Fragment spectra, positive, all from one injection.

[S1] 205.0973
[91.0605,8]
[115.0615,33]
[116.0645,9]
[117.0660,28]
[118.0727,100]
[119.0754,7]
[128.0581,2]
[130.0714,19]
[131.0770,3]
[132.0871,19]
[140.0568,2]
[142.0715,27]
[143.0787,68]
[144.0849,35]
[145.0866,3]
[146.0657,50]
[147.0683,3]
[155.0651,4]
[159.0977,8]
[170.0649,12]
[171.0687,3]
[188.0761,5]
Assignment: Composition C11H13N2O2+; not identified further. Much of the strong signal is not assigned to this ion. Eluted at 1.8 min.

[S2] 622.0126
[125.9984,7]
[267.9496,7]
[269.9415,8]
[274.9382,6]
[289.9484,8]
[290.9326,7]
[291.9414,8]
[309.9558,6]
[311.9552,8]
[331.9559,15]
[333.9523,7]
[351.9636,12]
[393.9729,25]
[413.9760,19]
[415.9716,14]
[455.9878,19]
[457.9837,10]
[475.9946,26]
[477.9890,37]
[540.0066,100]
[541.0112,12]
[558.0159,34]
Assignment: Likely inorganic or metal-containing ion. This scan alone may not settle the call. Confidence 0.73. Eluted at 13.4 min.

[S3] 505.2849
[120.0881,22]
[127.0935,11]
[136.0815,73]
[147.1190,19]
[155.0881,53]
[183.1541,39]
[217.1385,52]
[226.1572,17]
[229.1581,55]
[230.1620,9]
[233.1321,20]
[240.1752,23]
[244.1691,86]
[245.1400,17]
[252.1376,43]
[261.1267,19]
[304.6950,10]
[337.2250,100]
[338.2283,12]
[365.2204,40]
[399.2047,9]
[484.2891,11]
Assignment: Likely formula C25H37N5O6 ([M+H]+, ion C25H38N5O6+). The selected precursor is its M+1 isotope peak. Confidence 0.78. Eluted at 3.5 min.

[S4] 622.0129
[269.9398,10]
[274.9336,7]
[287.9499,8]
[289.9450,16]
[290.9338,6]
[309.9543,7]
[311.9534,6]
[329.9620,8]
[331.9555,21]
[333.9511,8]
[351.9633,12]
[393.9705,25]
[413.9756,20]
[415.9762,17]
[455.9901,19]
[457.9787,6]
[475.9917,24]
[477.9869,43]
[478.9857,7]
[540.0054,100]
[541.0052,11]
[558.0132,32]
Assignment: Likely inorganic or metal-containing ion. This scan alone may not settle the call. Confidence 0.76. Eluted at 13.9 min.

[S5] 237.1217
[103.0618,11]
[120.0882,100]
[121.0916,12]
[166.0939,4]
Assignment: Likely formula C12H16N2O3 ([M+H]+, ion C12H17N2O3+). This scan alone may not settle the call. Confidence 0.81. Eluted at 1.7 min.
Candidates for C12H16N2O3 [M+H]+, with the chance of each: Ala-phe, CC(N)C(=O)NC(Cc1ccccc1)C(=O)O: 0.25; beta-Ala-Phe, NCCC(=O)NC(Cc1ccccc1)C(=O)O: 0.05; something else: 0.70

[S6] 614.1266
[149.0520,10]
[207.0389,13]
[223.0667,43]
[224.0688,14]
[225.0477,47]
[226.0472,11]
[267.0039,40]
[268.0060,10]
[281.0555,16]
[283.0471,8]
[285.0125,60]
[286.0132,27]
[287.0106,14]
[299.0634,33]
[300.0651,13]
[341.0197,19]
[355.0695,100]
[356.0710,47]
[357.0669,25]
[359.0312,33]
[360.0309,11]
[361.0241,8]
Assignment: Likely siloxane background ion. Confidence 0.95. Eluted at 10.2 min.

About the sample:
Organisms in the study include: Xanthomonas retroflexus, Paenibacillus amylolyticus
Acquired on: microTOF LC
Preparation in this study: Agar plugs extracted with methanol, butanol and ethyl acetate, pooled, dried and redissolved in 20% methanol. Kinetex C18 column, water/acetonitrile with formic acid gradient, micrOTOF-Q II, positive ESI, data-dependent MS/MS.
Medium: 50% tryptic soy agar
Extract: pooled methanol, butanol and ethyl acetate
Time: 24 h
Dataset: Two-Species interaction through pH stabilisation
Keywords: Metabolomics, Bacteria
